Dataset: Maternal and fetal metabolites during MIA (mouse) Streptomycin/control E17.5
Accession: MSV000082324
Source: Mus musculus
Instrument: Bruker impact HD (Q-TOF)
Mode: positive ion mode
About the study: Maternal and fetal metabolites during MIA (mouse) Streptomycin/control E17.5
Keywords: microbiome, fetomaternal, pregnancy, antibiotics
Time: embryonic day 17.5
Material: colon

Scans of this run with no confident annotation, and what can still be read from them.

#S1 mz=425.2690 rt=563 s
85.029 (100, C4H5O2+), 169.029 (60), 313.275 (59), 407.260 (32, C27H35O3+ loss of H2O), 369.293 (20), 113.002 (16), 144.105 (14), 314.269 (13), 331.218 (9), 362.201 (7), 423.362 (7), 267.267 (7), 125.002 (6), 253.147 (5), 337.165 (5), 399.768 (5), 341.192 (5, C25H25O+ loss of C2H12O3), 402.775 (5), 234.115 (4), 358.239 (4), 84.996 (4), 177.130 (4)
Assignment: Tentative composition C27H37O4+.

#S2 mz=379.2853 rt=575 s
379.285 (100, C23H39O4+ precursor), 377.267 (71), 287.239 (68, C20H31O+ loss of C3H8O3), 269.228 (23, C20H29+ loss of C3H10O4), 203.180 (13, C15H23+ loss of C8H16O4), 288.240 (12), 121.103 (10), 189.165 (10, C14H21+ loss of C9H18O4), 147.118 (9, C11H15+), 161.095 (9), 133.104 (8), 259.243 (8, C19H31+ loss of C4H8O4), 187.152 (8), 119.086 (8, C9H11+), 245.225 (8), 191.179 (7, C14H23+ loss of C9H16O4), 177.165 (7, C13H21+), 163.150 (7, C12H19+), 201.165 (6, C15H21+ loss of C8H18O4), 149.100 (6), 105.069 (6), 185.137 (6)
Assignment: The ion is C23H39O4+.

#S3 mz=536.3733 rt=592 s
536.370 (100, C27H55NO7P+ precursor), 395.353 (79, C25H47O3+ loss of C2H8NO4P), 364.356 (20), 518.359 (17, C27H53NO6P+ loss of H2O), 396.355 (11), 262.265 (8), 519.370 (8), 142.026 (7, C2H9NO4P+), 465.243 (5), 339.226 (5), 395.236 (5), 447.234 (5), 216.063 (5, C5H15NO6P+), 530.050 (5), 184.071 (4), 321.337 (4), 205.113 (4), 233.187 (4), 467.245 (4), 475.317 (4, C25H48O6P+ loss of C2H7NO), 400.306 (4), 449.217 (4)
Assignment: Tentative composition C27H55NO7P+.

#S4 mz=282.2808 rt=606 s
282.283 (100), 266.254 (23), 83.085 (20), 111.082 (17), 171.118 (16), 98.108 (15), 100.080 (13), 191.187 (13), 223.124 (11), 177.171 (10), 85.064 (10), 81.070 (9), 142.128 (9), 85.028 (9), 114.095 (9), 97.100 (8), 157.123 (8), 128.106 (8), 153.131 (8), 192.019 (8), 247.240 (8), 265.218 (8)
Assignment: Not annotated.

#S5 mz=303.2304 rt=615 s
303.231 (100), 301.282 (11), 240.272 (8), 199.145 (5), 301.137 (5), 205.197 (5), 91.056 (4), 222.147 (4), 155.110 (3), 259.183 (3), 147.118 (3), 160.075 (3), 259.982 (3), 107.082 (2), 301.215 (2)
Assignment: The ion is C18H32NaO2+. This ion alone may not settle the call.

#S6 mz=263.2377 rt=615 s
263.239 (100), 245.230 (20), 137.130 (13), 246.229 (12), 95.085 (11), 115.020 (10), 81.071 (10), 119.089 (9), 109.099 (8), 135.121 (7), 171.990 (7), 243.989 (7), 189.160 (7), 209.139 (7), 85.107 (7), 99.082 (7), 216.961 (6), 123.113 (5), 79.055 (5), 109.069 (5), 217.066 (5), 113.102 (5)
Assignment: The ion is C18H31O+.

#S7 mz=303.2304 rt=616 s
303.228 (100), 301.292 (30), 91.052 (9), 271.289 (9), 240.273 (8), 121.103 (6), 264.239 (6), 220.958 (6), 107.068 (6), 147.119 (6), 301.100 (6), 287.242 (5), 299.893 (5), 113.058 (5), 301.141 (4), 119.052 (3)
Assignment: No annotation.

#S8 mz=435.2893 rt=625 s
169.027 (100, C4H10O5P+), 113.000 (21, CH6O4P+), 435.292 (16, C22H44O6P+ precursor), 339.216 (7), 139.016 (6, C3H8O4P+), 170.030 (5), 123.121 (5), 344.157 (4), 251.091 (3), 364.174 (3), 270.246 (3), 249.260 (3), 261.077 (3), 417.341 (3), 380.778 (3), 426.200 (3), 215.957 (3), 125.132 (3), 167.174 (3), 306.294 (3), 184.071 (3), 251.053 (3)
Assignment: Tentative composition C22H44O6P+. A better scan would help confirm this.

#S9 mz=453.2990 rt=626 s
341.305 (100, C21H41O3+ loss of CH5O4P), 169.027 (88, C4H10O5P+), 435.288 (57, C22H44O6P+ loss of H2O), 113.000 (20, CH6O4P+), 342.310 (15), 436.289 (12), 187.038 (6, C4H12O6P+), 170.033 (3), 437.295 (3), 95.086 (3), 341.228 (2)
Assignment: [M+H]+ of C22H45O7P; a weak lead is CCCCCCCCCCCCCCCCCC(=O)OCC(O)COP(=O)(O)OC or something close to it. Likely class: Glycerophospholipids.
Candidates for C22H45O7P [M+H]+, with the chance of each: CCCCCCCCCCCCCCCCCC(=O)OCC(O)COP(=O)(O)OC, p=38%; CCCCCCCCCCCCCCCCCC(=O)OC(CO)COP(=O)(O)OC (in silico), p=3%; not listed, p=59%

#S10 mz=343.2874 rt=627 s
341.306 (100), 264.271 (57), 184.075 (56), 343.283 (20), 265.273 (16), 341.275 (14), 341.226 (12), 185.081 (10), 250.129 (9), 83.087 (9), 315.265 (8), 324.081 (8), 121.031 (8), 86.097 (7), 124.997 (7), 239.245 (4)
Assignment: No confident match or formula.

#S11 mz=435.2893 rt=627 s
169.027 (100, C4H10O5P+), 113.000 (18, CH6O4P+), 435.288 (15), 170.029 (7), 97.100 (3), 433.265 (3), 187.039 (2), 433.283 (2), 184.072 (2)
Assignment: Tentative composition C22H44O6P+. This ion alone may not settle the call.

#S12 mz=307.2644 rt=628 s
307.265 (100, C20H35O2+ precursor), 81.071 (15, C6H9+), 95.087 (15, C7H11+), 109.103 (10, C8H13+ loss of C12H22O2), 223.170 (8, C14H23O2+ loss of C6H12), 123.117 (8, C9H15+ loss of C11H20O2), 93.070 (7, C7H9+), 165.165 (6, C12H21+ loss of C8H14O2), 209.153 (6, C13H21O2+ loss of C7H14), 237.185 (5, C15H25O2+ loss of C5H10), 179.177 (5), 137.136 (4), 251.202 (4, C16H27O2+ loss of C4H8), 224.173 (4), 151.146 (3), 181.125 (3), 289.253 (3, C20H33O+ loss of H2O), 111.119 (3, C8H15+ loss of C12H20O2), 97.066 (3, C6H9O+), 121.105 (3), 124.123 (3), 149.130 (3)
Assignment: C20H35O2+; most likely C20H34O2 as [M+H]+. No structure assigned.

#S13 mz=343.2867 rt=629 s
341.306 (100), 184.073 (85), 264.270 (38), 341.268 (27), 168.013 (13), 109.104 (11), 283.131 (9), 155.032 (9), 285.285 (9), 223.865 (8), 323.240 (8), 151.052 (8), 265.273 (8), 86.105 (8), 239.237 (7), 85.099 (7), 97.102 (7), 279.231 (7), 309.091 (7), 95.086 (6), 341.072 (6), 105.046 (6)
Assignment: Unknown.

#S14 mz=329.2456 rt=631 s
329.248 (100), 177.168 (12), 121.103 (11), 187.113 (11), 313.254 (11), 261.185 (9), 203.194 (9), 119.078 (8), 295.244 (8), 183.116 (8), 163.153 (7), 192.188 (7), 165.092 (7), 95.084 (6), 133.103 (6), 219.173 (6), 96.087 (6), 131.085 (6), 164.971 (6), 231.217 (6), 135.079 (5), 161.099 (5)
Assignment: The ion is C20H34NaO2+. This ion alone may not settle the call.

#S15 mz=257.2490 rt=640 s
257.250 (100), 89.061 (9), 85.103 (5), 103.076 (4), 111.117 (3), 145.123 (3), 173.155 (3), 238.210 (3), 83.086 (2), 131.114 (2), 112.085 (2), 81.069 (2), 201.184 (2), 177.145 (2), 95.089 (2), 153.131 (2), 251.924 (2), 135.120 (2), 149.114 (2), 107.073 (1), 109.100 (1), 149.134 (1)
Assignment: The ion is C16H33O2+.

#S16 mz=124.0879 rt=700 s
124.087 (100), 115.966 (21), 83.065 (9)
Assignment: Tentative composition C6H10N3+. A better scan would help confirm this.

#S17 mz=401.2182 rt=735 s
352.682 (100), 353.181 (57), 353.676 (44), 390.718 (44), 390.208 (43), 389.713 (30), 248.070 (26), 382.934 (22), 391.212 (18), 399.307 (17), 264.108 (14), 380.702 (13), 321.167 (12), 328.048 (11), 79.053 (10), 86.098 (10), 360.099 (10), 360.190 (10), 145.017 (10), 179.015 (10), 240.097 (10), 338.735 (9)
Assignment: Unknown.

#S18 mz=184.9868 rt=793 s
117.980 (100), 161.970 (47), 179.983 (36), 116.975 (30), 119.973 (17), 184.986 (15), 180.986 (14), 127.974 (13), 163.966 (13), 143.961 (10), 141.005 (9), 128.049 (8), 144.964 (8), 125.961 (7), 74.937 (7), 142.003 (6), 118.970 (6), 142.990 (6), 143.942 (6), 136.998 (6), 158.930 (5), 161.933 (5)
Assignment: Likely inorganic or metal-containing ion.

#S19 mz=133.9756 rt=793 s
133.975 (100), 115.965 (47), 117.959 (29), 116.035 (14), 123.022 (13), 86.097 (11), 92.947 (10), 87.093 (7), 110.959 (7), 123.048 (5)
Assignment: Likely inorganic or metal-containing ion.

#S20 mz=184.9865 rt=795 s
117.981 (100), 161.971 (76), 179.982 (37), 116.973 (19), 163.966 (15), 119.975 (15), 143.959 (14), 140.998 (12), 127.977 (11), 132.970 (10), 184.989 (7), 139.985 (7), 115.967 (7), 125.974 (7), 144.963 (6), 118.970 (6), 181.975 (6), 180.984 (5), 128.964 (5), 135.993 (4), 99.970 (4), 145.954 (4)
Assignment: Likely inorganic or metal-containing ion.

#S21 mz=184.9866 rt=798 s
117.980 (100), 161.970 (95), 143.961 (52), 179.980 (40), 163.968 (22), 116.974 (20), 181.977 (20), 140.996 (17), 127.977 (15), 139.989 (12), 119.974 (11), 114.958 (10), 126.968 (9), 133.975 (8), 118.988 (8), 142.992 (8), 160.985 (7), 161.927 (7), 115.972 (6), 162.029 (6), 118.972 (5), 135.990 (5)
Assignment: Likely inorganic or metal-containing ion.

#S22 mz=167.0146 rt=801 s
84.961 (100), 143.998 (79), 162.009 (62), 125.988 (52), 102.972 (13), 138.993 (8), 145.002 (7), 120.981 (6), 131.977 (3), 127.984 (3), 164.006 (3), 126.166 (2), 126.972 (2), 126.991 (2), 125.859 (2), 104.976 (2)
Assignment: Probably not a sample metabolite as such: manganese adduct ion, MnC6H10NO+.
